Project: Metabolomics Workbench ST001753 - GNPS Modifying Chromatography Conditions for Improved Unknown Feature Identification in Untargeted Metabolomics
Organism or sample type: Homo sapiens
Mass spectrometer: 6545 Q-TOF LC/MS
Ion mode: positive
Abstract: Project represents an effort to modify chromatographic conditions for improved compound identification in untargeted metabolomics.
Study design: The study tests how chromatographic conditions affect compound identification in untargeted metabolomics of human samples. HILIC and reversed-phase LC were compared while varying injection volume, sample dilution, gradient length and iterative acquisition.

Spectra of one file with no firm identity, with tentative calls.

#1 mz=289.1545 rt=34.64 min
57.070(11) C4H9+, 85.030(6), 91.054(13) C7H7+, 93.068(11), 109.064(7) C7H9O+, 128.934(8), 132.079(8), 146.059(22) C9H8NO+, 159.090(23), 159.114(10), 160.073(6), 166.869(9), 188.070(100) C11H10NO2+, 194.878(7), 204.069(7), 208.064(7), 215.045(9), 232.055(10)
ID: [M+H]+ of C16H20N2O3; probably Trp-C5:0, CCCCC(=O)NC(Cc1c[nH]c2ccccc12)C(=O)O or a near isomer. (p = 0.75).
Candidates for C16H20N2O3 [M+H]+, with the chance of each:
  32% Trp-C5:0, CCCCC(=O)NC(Cc1c[nH]c2ccccc12)C(=O)O
  5% N-(2-methylbutanoyl)-tryptophan, CCC(C)C(=O)NC(Cc1c[nH]c2ccccc12)C(=O)O
  4% 3-(1H-indol-3-yl)-2-(3-methylbutanoylamino)propanoic acid, CC(C)CC(=O)NC(Cc1c[nH]c2ccccc12)C(=O)O (in silico)
  59% something else

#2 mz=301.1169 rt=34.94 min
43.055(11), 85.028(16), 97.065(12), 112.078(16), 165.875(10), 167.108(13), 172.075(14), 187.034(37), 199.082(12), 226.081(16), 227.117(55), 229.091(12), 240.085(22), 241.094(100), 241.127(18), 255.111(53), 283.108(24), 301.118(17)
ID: Neutral losses: CH2O2 to 255.111, C2H2O3 to 227.117, C5H7NO3 to 172.075. By mass alone: 97.065 C6H9O+, 85.028 C4H5O2+.

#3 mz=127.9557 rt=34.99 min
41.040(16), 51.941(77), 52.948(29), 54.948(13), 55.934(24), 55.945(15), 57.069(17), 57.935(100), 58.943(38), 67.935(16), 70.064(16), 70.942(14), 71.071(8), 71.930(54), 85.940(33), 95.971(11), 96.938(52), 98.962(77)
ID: Reads as inorganic or metal-containing ion. (p = 0.80)

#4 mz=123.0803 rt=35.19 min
41.039(26) C3H5+, 43.018(100) C2H3O+, 43.055(10), 46.988(17), 55.016(15), 55.055(13) C4H7+, 55.935(16), 62.983(20), 67.055(56) C5H7+, 76.998(15), 77.039(10), 79.055(34) C6H7+, 81.938(96), 90.046(9), 95.953(15), 107.047(12), 108.058(11), 123.080(63) precursor
ID: Best ion formula, uncertain: C8H11O+. This spectrum alone may not be enough to confirm it. (p = 0.81)

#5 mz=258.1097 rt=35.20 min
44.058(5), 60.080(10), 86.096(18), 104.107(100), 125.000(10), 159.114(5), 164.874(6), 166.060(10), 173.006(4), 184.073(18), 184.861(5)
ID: By mass alone: 104.107 C5H14NO+, 86.096 C5H12N+, 60.080 C3H10N+. Candidate ion formulas, none certain: C8H21NO6P+ 0.32. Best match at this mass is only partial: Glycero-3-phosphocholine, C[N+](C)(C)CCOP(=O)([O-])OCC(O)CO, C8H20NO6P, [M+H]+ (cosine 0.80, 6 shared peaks).

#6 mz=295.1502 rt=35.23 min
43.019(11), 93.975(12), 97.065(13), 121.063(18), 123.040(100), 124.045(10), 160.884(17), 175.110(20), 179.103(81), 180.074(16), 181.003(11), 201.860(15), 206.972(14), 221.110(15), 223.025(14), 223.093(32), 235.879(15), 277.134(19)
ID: Best ion formula, uncertain: C11H23N2O7+. This spectrum alone may not be enough to confirm it.

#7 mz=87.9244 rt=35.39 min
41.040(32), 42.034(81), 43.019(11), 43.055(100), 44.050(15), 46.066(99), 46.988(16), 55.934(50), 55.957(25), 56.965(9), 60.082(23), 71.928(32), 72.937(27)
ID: No annotation.

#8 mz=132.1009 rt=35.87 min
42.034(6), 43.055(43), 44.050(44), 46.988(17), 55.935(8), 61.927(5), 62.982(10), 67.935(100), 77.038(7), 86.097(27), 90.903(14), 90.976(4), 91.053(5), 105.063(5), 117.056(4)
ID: Neutral losses: CH2O2 to 86.097. By mass alone: 86.097 C5H12N+, 42.034 C2H4N+.

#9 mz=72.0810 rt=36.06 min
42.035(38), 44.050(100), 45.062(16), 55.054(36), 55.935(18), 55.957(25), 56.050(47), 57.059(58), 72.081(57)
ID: Best ion formula, uncertain: C4H10N+. This spectrum alone may not be enough to confirm it.

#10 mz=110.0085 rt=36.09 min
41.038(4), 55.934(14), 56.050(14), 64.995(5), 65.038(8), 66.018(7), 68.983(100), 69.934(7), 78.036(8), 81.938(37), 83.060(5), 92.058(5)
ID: Reads as inorganic or metal-containing ion. (p = 0.80)

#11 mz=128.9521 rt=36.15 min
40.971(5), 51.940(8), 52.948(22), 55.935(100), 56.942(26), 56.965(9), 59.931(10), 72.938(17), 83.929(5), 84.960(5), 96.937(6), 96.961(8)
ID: Reads as inorganic or metal-containing ion. (p = 0.80)

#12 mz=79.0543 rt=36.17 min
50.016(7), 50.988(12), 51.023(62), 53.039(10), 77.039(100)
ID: Best ion formula, uncertain: C6H7+.

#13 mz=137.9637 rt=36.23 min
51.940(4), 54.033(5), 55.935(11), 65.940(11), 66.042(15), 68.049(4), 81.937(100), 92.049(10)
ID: Reads as inorganic or metal-containing ion. (p = 0.80)

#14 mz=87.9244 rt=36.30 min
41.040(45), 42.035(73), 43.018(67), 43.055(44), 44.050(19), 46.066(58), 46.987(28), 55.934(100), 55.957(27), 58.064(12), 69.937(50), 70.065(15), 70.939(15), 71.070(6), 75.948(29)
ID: Not annotated.

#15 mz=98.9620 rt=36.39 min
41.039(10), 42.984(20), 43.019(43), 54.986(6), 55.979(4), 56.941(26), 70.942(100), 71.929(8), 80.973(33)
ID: Reads as inorganic or metal-containing ion. (p = 0.80)

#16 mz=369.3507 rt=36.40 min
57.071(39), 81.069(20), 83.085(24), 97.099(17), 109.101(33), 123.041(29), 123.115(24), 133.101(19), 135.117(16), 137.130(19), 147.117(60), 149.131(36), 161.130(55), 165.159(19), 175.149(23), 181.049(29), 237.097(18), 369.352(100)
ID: By mass alone: 147.117 C11H15+, 135.117 C10H15+, 133.101 C10H13+, 109.101 C8H13+, 83.085 C6H11+.

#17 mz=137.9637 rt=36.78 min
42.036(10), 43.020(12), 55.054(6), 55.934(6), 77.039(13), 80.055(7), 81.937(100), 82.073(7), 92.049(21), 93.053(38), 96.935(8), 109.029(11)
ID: No annotation.

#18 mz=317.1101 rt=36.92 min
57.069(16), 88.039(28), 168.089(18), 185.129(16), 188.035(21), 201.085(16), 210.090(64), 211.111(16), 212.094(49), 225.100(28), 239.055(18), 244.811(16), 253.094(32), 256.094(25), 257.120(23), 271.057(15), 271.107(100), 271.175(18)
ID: Neutral losses: CH2O2 + H2O to 253.094. By mass alone: 88.039 C3H6NO2+, 57.069 C4H9+.

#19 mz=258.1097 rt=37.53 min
55.055(4) C4H7+, 60.081(4) C3H10N+, 86.097(21) C5H12N+, 98.983(5) H4O4P+, 104.106(100) C5H14NO+, 124.998(32), 137.883(5), 164.871(6), 176.104(4), 184.072(13)
ID: Best ion formula, uncertain: C8H21NO6P+. This spectrum alone may not be enough to confirm it. (p = 0.68)

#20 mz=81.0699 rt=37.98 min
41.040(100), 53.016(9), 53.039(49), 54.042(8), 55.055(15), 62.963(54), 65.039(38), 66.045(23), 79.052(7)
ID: Best ion formula, uncertain: C6H9+. This spectrum alone may not be enough to confirm it.

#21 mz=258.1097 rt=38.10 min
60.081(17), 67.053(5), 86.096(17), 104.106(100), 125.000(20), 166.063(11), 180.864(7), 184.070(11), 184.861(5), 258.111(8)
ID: By mass alone: 104.106 C5H14NO+, 86.096 C5H12N+, 60.081 C3H10N+. Candidate ion formulas, none certain: C8H21NO6P+ 0.40. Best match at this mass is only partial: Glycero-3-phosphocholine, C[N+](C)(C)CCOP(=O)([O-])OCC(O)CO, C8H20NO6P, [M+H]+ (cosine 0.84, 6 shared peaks).

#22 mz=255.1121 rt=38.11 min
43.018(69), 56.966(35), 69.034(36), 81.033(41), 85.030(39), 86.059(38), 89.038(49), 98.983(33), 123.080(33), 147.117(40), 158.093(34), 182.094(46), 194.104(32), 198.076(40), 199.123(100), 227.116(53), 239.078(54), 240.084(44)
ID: Best ion formula, uncertain: C15H15N2O2+. This spectrum alone may not be enough to confirm it.

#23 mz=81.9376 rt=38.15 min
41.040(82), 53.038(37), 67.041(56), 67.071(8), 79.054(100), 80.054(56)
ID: Unknown.

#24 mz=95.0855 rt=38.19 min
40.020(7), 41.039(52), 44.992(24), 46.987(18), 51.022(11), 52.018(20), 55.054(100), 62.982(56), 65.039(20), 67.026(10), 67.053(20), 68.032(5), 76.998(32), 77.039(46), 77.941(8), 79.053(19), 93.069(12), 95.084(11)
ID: Best ion formula, uncertain: C7H11+. This spectrum alone may not be enough to confirm it.

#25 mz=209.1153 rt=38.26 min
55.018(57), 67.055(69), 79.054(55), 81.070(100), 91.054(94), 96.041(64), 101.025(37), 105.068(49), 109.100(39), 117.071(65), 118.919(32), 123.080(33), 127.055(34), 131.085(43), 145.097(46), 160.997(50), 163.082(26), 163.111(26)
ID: Neutral losses: CH2O2 to 163.111. By mass alone: 145.097 C6H13N2O2+, 131.085 C10H11+, 123.080 C8H11O+, 109.100 C8H13+, 91.054 C7H7+, 81.070 C6H9+, 79.054 C6H7+, 55.018 C3H3O+.
